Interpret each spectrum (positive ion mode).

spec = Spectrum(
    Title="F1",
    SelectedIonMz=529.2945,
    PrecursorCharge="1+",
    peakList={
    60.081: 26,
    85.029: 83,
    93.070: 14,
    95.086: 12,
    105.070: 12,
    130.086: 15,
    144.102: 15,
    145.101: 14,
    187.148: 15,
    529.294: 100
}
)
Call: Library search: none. Candidate ion formulas, none certain: C26H45N2O7S+, score 0.56. Under C26H45N2O7S+: fragments: 187.148 C14H19+, 145.101 C11H13+, 144.102 C7H14NO2+, 130.086 C6H12NO2+, 105.070 C8H9+, 95.086 C7H11+, 93.070 C7H9+, 85.029 C4H5O2+, 60.081 C3H10N+. RT 2.8 min.

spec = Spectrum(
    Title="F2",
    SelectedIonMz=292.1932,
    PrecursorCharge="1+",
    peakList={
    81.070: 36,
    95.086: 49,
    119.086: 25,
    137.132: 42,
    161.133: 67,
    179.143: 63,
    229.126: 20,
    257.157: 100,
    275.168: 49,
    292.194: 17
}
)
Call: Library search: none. Candidate ion formulas, none certain: C14H30NO3S+, score 0.47. Precursor loses NH3 to 275.168, H2O + NH3 to 257.157. Fragments with one fitting formula: 81.070 C6H9+. RT 2.9 min.

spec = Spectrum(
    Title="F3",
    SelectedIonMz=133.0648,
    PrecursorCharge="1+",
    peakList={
    79.054: (18, "C6H7+ (loss of C3H2O)"),
    90.047: 4,
    91.054: (10, "C7H7+ (loss of C2H2O)"),
    95.049: (5, "C6H7O+ (loss of C3H2)"),
    103.054: (14, "C8H7+ (loss of CH2O)"),
    105.034: (8, "C7H5O+ (loss of C2H4)"),
    105.070: (32, "C8H9+ (loss of CO)"),
    106.065: 73,
    118.041: (44, "C8H6O+•"),
    133.065: (100, "C9H9O+ precursor")
}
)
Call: Ion formula C9H9O+; adduct and structure open. Possibly formed in the source. RT 2.9 min.

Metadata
Sample origin: Homo sapiens
Mass spectrometer: Q Exactive
Method: C18 positive ESI, Q Exactive
Clinical group: healthy
Extract: methanol
Material: urine
Study: Amerindians UrbanizationGradient
MassIVE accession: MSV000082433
